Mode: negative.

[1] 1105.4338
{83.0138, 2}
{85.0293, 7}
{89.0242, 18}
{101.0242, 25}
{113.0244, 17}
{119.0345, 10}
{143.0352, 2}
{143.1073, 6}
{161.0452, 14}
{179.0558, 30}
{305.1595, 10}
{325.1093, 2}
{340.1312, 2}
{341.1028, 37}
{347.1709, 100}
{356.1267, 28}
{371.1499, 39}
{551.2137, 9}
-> Low-mass fragments fit 113.0244 C5H5O3-, 101.0242 C4H5O3-, 89.0242 C3H5O3-, 85.0293 C4H5O2-. No formula scored well. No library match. CE 27.5.

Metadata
Organism listed for the study: Selaginella moellendorffii
Instrument: Q Exactive
Title: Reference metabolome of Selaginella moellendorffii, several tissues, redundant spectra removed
